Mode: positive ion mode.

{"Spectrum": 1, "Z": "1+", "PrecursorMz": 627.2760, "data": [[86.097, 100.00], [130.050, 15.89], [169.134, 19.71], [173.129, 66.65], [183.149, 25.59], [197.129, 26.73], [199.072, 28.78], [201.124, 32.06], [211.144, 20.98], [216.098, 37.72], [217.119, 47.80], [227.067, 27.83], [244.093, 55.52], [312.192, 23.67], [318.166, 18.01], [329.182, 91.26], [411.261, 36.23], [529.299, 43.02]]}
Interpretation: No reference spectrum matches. Ranked ion formulas (unconfirmed): C29H43N2O13+ 0.24. Losses from the precursor: H3PO4 to 529.299. Low-mass fragments fit 173.129 C8H17N2O2+, 169.134 C9H17N2O+, 130.050 C5H8NO3+, 86.097 C5H12N+. Often a marker: 86.097 (leucine or isoleucine immonium); isomers are possible. Observed at 1.9 min.

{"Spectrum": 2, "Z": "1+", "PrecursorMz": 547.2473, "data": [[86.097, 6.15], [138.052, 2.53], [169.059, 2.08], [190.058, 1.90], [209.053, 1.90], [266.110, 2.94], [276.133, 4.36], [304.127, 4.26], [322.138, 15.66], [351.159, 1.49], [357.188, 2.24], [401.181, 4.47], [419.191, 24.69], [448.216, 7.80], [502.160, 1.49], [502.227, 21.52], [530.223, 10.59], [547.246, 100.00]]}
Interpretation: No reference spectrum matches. Ranked ion formulas (unconfirmed): C28H39N2O7S+ 0.19. Losses from the precursor: CH3NO to 502.227. Low-mass fragments fit 86.097 C5H12N+. Often a marker: 86.097 (leucine or isoleucine immonium); isomers are possible. Observed at 1.9 min.

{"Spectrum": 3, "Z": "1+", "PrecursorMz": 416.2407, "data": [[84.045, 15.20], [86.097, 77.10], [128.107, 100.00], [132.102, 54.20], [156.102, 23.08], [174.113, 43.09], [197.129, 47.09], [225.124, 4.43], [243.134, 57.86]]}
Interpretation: Ion C19H34N3O7+, likely [M+H]+ of C19H33N3O7; structure open. Observed at 1.9 min.
Assigned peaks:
84.045 C4H6NO+
86.097 C5H12N+
128.107 C7H14NO+
132.102 C6H14NO2+
156.102 C8H14NO2+
174.113 C8H16NO3+
197.129 C10H17N2O2+
225.124 C11H17N2O3+ (loss of C8H17NO4)
243.134 C11H19N2O4+ (loss of C8H15NO3)

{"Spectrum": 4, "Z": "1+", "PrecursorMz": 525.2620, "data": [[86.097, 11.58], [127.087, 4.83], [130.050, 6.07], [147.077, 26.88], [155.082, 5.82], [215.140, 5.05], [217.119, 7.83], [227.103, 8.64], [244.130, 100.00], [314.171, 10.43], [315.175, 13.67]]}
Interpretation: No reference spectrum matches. No confident formula. Low-mass fragments fit 155.082 C7H11N2O2+, 147.077 C5H11N2O3+, 130.050 C5H8NO3+, 86.097 C5H12N+. Observed at 2.0 min.

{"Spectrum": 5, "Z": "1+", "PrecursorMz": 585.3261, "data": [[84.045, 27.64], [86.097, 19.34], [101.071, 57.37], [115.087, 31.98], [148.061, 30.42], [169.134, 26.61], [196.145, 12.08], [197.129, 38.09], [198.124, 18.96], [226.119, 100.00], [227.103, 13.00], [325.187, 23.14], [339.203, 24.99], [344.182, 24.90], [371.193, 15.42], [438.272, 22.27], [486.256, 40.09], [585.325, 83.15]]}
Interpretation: [M+H]+ of C26H44N6O9; a weak lead is CC(C)CC(NC(=O)C(CCC(N)=O)NC(=O)C1CCCN1C(=O)C(N)C(C)C)C(=O)NC(CCC(=O)O)C(=O)O or something close to it. Class: Polypeptides. Observed at 2.0 min.
Chance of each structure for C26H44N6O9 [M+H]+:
CC(C)CC(NC(=O)C(CCC(N)=O)NC(=O)C1CCCN1C(=O)C(N)C(C)C)C(=O)NC(CCC(=O)O)C(=O)O: 0.13
something else: 0.87
Assigned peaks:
84.045 C4H6NO+
86.097 C5H12N+
101.071 C4H9N2O+
115.087 C5H11N2O+
148.061 C5H10NO4+
169.134 C9H17N2O+
196.145 C10H18N3O+
197.129 C10H17N2O2+
198.124 C9H16N3O2+
226.119 C10H16N3O3+
227.103 C10H15N2O4+
344.182 C15H26N3O6+
371.193 C16H27N4O6+
486.256 C21H36N5O8+ (loss of C5H9NO)
585.325 C26H45N6O9+ precursor

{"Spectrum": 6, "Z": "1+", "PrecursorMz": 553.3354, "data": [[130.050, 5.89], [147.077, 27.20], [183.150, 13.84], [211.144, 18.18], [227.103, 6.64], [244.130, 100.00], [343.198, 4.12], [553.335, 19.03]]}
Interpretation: [M+H]+ of C26H44N6O7; a weak lead is CC(C)CC(N)C(=O)N1CCCC1C(=O)NC(C(=O)N1CCCC1C(=O)NC(CCC(N)=O)C(=O)O)C(C)C or something close to it. Observed at 2.0 min.
Chance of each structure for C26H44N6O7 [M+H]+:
CC(C)CC(N)C(=O)N1CCCC1C(=O)NC(C(=O)N1CCCC1C(=O)NC(CCC(N)=O)C(=O)O)C(C)C: 0.54
CCC(C)C(N)C(=O)N1CCCC1C(=O)NC(C(=O)N1CCCC1C(=O)NC(CCC(N)=O)C(=O)O)C(C)C (in silico): 0.07
something else: 0.39
Assigned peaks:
130.050 C5H8NO3+
147.077 C5H11N2O3+
183.150 C10H19N2O+
211.144 C11H19N2O2+
227.103 C10H15N2O4+
244.130 C10H18N3O4+
343.198 C15H27N4O5+
553.335 C26H45N6O7+ precursor

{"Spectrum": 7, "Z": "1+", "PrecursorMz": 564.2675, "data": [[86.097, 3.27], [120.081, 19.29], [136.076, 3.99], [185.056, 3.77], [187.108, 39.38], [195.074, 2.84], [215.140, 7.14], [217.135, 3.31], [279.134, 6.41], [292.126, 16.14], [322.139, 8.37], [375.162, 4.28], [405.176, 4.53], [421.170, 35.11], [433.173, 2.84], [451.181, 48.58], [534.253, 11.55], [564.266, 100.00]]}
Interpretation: Ion C24H39N5NaO9+, likely [M+Na]+ of C24H39N5O9; structure open. Another ion of the same compound would help confirm this. Observed at 2.0 min.
Assigned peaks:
86.097 C5H12N+
120.081 C8H10N+
136.076 C8H10NO+
185.056 C7H9N2O4+
187.108 C8H15N2O3+
195.074 C7H12N2NaO3+
217.135 C13H17N2O+
279.134 C14H19N2O4+
421.170 C17H26N4NaO7+ (loss of C7H13NO2)
534.253 C23H37N5NaO8+ (loss of CH2O)
564.266 C24H39N5NaO9+ precursor

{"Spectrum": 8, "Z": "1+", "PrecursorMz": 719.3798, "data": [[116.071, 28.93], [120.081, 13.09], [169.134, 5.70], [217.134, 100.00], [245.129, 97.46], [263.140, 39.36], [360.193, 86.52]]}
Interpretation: Possibly a dimer of the ion at 360.193. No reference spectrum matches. Ranked ion formulas (unconfirmed): C34H59N2O12S+ 0.10. Low-mass fragments fit 169.134 C9H17N2O+, 120.081 C8H10N+, 116.071 C5H10NO2+. Observed at 2.1 min.

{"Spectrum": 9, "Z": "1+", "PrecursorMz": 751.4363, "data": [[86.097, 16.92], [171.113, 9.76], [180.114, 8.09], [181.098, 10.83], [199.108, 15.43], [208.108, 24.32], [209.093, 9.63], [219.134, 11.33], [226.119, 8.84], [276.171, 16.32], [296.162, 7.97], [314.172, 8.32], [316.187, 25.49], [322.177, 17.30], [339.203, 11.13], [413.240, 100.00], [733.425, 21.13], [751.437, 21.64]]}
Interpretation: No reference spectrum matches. No confident formula. Losses from the precursor: H2O to 733.425. Low-mass fragments fit 171.113 C8H15N2O2+, 86.097 C5H12N+. Often a marker: 86.097 (leucine or isoleucine immonium); isomers are possible. Observed at 2.2 min.

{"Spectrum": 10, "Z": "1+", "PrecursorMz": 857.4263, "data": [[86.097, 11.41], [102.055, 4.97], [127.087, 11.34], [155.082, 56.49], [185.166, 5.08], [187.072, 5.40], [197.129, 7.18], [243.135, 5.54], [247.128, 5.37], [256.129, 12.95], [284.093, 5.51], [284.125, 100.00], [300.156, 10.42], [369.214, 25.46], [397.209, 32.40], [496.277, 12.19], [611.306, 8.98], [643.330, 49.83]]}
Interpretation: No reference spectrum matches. No confident formula. Low-mass fragments fit 155.082 C7H11N2O2+, 127.087 C6H11N2O+, 86.097 C5H12N+. Observed at 2.3 min.

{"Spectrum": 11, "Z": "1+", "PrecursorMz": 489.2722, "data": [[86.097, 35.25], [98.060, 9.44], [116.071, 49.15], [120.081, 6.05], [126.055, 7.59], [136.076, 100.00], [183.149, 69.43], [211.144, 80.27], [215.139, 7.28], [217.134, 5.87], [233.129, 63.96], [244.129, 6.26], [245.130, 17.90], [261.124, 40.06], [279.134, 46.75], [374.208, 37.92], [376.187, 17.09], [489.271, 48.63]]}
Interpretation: [M+H]+ of C25H36N4O6; a weak lead is CC(C)CC(N)C(=O)N1CCCC1C(=O)NC(Cc1ccc(O)cc1)C(=O)N1CCCC1C(=O)O or something close to it. Observed at 2.3 min.
Assigned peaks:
86.097 C5H12N+
98.060 C5H8NO+
116.071 C5H10NO2+
120.081 C8H10N+
126.055 C6H8NO2+
136.076 C8H10NO+
183.149 C10H19N2O+
211.144 C11H19N2O2+
215.139 C10H19N2O3+
217.134 C13H17N2O+
233.129 C13H17N2O2+
244.129 C10H18N3O4+
245.130 C14H17N2O2+
261.124 C14H17N2O3+
279.134 C14H19N2O4+
374.208 C20H28N3O4+ (loss of C5H9NO2)
376.187 C19H26N3O5+ (loss of C6H11NO)
489.271 C25H37N4O6+ precursor

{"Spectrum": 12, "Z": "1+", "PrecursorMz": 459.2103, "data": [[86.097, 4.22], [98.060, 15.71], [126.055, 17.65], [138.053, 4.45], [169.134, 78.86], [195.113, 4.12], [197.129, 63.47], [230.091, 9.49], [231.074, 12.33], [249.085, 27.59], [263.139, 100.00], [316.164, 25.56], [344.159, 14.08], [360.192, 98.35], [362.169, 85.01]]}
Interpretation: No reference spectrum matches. No confident formula. Low-mass fragments fit 169.134 C9H17N2O+, 126.055 C6H8NO2+, 98.060 C5H8NO+. Observed at 2.4 min.

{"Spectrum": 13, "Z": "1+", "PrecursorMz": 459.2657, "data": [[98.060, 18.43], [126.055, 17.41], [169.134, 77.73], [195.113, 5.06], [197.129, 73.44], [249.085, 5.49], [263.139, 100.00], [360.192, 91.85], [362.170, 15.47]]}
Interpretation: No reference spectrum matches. No confident formula. Low-mass fragments fit 169.134 C9H17N2O+, 126.055 C6H8NO2+, 98.060 C5H8NO+. Observed at 2.4 min.

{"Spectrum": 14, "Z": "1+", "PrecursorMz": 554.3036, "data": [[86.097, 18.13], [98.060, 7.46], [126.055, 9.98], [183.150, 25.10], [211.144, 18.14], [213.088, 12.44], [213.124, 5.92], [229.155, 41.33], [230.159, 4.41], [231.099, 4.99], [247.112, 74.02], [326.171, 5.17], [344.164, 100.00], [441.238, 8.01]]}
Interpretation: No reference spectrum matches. No confident formula. Low-mass fragments fit 126.055 C6H8NO2+, 98.060 C5H8NO+, 86.097 C5H12N+. Often a marker: 86.097 (leucine or isoleucine immonium); isomers are possible. Observed at 2.4 min.

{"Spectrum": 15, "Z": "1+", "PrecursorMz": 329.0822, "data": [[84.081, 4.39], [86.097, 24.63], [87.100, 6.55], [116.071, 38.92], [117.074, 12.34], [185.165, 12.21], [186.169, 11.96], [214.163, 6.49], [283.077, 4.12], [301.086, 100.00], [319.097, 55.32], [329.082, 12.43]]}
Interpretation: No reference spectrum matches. No confident formula. Losses from the precursor: CO to 301.086. Low-mass fragments fit 116.071 C5H10NO2+, 86.097 C5H12N+. Often a marker: 86.097 (leucine or isoleucine immonium); isomers are possible. Observed at 2.5 min.

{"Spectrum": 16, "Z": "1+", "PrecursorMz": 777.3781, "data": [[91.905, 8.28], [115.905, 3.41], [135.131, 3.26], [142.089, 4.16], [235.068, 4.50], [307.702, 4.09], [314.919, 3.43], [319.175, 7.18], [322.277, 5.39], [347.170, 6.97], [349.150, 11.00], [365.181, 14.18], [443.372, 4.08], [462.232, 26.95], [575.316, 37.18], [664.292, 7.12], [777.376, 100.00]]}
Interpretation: Ion formula probably C33H54N8NaO12+. Observed at 2.5 min.

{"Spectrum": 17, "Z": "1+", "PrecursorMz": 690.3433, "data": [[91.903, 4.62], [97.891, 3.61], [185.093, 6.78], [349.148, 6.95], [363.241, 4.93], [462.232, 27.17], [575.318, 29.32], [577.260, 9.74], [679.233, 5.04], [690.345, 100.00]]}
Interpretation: Ion C30H49N7NaO10+, likely [M+Na]+ of C30H49N7O10; structure open. A better scan would help confirm this. Observed at 2.5 min.

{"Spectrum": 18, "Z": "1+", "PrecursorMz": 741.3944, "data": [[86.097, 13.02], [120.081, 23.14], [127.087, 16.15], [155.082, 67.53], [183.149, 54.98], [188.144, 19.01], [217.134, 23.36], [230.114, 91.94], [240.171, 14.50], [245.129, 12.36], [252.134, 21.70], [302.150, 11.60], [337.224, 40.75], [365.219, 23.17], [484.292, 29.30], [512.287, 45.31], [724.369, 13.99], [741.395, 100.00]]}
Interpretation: Ion C36H53N8O9+, likely [M+H]+ of C36H52N8O9; structure open. Observed at 2.5 min.
Chance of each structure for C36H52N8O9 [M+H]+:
CCC(C)C(NC(=O)C1CCCN1C(=O)CNC(=O)C1CCCN1C(=O)C(N)Cc1ccccc1)C(=O)N1CCCC1C(=O)NC(CC(N)=O)C(=O)O: 0.47
something else: 0.53
Assigned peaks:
86.097 C5H12N+
120.081 C8H10N+
127.087 C6H11N2O+
155.082 C7H11N2O2+
183.149 C10H19N2O+
188.144 C13H18N+
217.134 C13H17N2O+
240.171 C12H22N3O2+
245.129 C14H17N2O2+
252.134 C12H18N3O3+
302.150 C16H20N3O3+
337.224 C17H29N4O3+
724.369 C36H50N7O9+ (loss of NH3)
741.395 C36H53N8O9+ precursor

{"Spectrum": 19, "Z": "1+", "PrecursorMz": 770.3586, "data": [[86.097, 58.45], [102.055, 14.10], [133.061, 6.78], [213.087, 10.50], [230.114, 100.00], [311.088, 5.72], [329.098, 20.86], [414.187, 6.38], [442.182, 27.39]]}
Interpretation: Ion C33H52N7O14+, likely [M+H]+ of C33H51N7O14; structure open. Observed at 2.5 min.
Assigned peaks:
86.097 C5H12N+
102.055 C4H8NO2+
133.061 C4H9N2O3+
213.087 C9H13N2O4+
230.114 C9H16N3O4+

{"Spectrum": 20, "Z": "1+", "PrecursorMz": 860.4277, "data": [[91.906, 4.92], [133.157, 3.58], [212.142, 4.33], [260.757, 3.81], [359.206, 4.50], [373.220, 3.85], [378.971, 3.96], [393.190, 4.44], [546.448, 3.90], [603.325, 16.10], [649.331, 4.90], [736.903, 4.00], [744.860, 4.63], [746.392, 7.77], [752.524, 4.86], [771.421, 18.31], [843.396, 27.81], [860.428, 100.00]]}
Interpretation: Ion C41H59N9NaO10+, likely [M+Na]+ of C41H59N9O10; structure open. Observed at 2.6 min.
Chance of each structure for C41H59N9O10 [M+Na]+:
CCC(C)C(NC(=O)C1CCCN1C(=O)CNC(=O)C1CCCN1C(=O)C(Cc1ccccc1)NC(=O)C1CCCN1)C(=O)N1CCCC1C(=O)NC(CC(N)=O)C(=O)O: 0.22
CC(C)CC(NC(=O)C1CCCN1C(=O)CNC(=O)C1CCCN1C(=O)C(Cc1ccccc1)NC(=O)C1CCCN1)C(=O)N1CCCC1C(=O)NC(CC(N)=O)C(=O)O (in silico): 0.09
something else: 0.69

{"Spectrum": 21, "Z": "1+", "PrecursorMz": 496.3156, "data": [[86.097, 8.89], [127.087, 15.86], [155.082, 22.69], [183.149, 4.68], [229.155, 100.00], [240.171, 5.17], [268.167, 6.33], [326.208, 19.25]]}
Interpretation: Ion C24H42N5O6+, likely [M+H]+ of C24H41N5O6; structure open. Observed at 2.6 min.
Assigned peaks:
86.097 C5H12N+
127.087 C6H11N2O+
155.082 C7H11N2O2+
183.149 C10H19N2O+
229.155 C11H21N2O3+
240.171 C12H22N3O2+
268.167 C13H22N3O3+
326.208 C16H28N3O4+ (loss of C8H14N2O2)

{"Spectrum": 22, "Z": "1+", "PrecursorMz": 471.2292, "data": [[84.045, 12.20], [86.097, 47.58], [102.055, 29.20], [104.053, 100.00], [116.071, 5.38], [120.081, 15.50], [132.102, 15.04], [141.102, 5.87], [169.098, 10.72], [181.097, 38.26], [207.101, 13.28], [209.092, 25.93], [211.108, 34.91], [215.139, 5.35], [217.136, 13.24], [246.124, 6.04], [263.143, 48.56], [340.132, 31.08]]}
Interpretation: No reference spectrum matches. Ranked ion formulas (unconfirmed): C21H35N4O6S+ 0.09. Low-mass fragments fit 169.098 C8H13N2O2+, 132.102 C6H14NO2+, 120.081 C8H10N+, 116.071 C5H10NO2+, 102.055 C4H8NO2+, 86.097 C5H12N+, 84.045 C4H6NO+. Often a marker: 120.081 (phenylalanine immonium), 86.097 (leucine or isoleucine immonium); isomers are possible. Observed at 2.6 min.

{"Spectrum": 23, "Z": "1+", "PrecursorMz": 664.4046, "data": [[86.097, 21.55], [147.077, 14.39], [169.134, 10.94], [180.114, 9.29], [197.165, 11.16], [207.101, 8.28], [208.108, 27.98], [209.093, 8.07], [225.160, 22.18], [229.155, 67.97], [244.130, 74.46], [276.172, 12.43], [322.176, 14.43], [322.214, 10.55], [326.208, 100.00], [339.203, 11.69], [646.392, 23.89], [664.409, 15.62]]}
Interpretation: Ion C32H54N7O8+, likely [M+H]+ of C32H53N7O8; structure open. Observed at 2.7 min.
Assigned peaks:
86.097 C5H12N+
147.077 C5H11N2O3+
169.134 C9H17N2O+
180.114 C9H14N3O+
197.165 C11H21N2O+
208.108 C10H14N3O2+
209.093 C10H13N2O3+
225.160 C12H21N2O2+
229.155 C11H21N2O3+
276.172 C15H22N3O2+
322.214 C17H28N3O3+
646.392 C32H52N7O7+ (loss of H2O)
664.409 C32H54N7O8+ precursor

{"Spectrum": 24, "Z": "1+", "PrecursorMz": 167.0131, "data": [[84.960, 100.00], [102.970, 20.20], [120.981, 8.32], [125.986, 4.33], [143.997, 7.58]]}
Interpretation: Reads as inorganic or metal-containing ion. Observed at 2.7 min.

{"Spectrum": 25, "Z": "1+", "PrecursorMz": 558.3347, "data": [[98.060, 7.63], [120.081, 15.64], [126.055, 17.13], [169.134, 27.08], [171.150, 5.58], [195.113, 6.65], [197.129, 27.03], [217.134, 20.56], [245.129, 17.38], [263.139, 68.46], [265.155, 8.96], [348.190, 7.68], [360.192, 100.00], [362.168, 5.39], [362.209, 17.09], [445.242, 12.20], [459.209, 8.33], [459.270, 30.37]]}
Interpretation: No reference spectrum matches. No confident formula. Low-mass fragments fit 171.150 C9H19N2O+, 126.055 C6H8NO2+, 120.081 C8H10N+, 98.060 C5H8NO+. Often a marker: 120.081 (phenylalanine immonium); isomers are possible. Observed at 2.7 min.

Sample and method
Species: Bacillus subtilis
MS platform: Q Exactive
Project: Bacillus-Fungus interaction IV
